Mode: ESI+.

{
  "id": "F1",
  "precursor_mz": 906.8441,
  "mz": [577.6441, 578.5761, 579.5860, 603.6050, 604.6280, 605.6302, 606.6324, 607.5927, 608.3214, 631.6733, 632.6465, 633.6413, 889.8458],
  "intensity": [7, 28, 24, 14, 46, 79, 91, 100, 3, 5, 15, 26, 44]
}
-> The ion is C57H110NO6+. The selected precursor is its M+2 isotope peak. Observed at 28.7 min.

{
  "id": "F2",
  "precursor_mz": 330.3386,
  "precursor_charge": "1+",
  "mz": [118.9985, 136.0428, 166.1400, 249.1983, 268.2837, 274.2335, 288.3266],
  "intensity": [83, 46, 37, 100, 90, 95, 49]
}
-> Tentative composition C20H44NO2+. Some main peaks are unassigned, so the spectrum may be mixed. Observed at 28.7 min.

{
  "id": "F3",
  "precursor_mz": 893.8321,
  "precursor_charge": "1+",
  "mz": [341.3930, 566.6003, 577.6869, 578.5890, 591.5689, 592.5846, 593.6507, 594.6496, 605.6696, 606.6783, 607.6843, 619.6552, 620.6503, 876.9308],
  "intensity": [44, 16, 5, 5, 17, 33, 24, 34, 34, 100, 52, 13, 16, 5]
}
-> Tentative composition C55H109N2O6+. Another ion of the same compound would help confirm this. Observed at 28.8 min.

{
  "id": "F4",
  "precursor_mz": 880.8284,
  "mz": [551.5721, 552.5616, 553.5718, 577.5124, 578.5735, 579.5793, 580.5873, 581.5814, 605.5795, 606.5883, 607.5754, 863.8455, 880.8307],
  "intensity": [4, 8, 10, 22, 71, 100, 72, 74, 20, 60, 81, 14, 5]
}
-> Tentative composition C55H108NO6+. The selected precursor is its M+2 isotope peak. Observed at 28.7 min.

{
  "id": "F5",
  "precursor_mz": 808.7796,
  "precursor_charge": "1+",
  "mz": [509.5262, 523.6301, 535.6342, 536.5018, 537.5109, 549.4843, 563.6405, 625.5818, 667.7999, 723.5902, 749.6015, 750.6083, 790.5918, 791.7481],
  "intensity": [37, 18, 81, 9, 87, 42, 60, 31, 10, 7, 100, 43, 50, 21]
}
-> Tentative composition C51H102NO5+. Observed at 28.6 min.

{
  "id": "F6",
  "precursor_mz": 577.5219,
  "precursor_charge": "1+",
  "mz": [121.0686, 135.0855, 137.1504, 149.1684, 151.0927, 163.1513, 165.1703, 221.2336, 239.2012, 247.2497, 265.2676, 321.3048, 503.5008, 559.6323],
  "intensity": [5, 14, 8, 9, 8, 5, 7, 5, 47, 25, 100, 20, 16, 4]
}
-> The ion is C37H69O4+. This scan alone may not settle the call. Some main peaks are unassigned, so the spectrum may be mixed. Observed at 28.9 min.

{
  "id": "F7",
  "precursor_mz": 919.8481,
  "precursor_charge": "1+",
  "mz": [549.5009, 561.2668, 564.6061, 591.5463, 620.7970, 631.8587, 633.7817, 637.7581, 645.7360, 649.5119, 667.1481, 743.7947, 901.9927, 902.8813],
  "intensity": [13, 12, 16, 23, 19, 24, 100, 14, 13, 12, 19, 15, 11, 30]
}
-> Tentative composition C57H111N2O6+. Another ion of the same compound would help confirm this. Observed at 28.7 min.

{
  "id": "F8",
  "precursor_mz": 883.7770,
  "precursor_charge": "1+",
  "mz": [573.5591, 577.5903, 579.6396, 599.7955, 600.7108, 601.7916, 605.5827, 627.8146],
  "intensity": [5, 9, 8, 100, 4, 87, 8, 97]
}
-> The ion is C55H104NaO6+. This scan alone may not settle the call. Some main peaks are unassigned, so the spectrum may be mixed. Observed at 28.7 min.

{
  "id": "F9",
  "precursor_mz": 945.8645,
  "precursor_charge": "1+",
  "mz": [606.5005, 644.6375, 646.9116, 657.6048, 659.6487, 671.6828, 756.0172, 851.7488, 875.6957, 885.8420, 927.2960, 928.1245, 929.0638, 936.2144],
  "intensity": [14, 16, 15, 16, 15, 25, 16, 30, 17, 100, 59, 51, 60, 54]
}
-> Tentative composition C59H113N2O6+. Another ion of the same compound would help confirm this. Observed at 28.7 min.

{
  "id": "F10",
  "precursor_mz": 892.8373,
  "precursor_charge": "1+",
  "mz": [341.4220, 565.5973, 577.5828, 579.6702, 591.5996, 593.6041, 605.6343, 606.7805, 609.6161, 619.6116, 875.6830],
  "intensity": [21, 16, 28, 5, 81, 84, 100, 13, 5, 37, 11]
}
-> Tentative composition C56H110NO6+. This scan alone may not settle the call. Observed at 28.9 min.

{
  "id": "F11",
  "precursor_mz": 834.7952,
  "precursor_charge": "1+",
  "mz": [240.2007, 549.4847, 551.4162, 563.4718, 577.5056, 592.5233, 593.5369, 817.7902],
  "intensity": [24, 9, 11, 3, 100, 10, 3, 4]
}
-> Tentative composition C53H104NO5+. Observed at 28.9 min.

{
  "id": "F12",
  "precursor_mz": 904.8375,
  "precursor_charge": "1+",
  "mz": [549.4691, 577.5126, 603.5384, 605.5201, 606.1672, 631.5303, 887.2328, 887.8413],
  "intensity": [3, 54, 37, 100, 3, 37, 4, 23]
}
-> Tentative composition C57H110NO6+. Some main peaks are unassigned, so the spectrum may be mixed. Observed at 28.6 min.

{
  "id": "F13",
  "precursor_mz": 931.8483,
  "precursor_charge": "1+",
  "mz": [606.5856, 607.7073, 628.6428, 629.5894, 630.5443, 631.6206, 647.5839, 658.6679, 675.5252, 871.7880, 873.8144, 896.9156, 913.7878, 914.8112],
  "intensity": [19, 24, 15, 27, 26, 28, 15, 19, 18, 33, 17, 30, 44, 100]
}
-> Tentative composition C58H111N2O6+. Another ion of the same compound would help confirm this. Observed at 28.5 min.

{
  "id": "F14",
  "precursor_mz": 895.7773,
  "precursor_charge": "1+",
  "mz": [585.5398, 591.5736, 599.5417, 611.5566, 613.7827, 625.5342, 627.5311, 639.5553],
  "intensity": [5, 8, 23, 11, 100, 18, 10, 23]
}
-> The ion is C56H104NaO6+. This scan alone may not settle the call. Observed at 28.5 min.

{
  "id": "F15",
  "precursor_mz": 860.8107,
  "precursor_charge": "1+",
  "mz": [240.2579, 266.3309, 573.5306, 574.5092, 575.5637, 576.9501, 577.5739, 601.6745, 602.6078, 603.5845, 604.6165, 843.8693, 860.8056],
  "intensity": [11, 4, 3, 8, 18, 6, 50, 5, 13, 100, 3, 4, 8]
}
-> Tentative composition C55H106NO5+. This scan alone may not settle the call. Observed at 28.9 min.

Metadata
Sample origin: Homo sapiens
MS platform: LTQ Orbitrap Velos
This injection: time: 48 h; strain: HEK293T; material: cells
Project: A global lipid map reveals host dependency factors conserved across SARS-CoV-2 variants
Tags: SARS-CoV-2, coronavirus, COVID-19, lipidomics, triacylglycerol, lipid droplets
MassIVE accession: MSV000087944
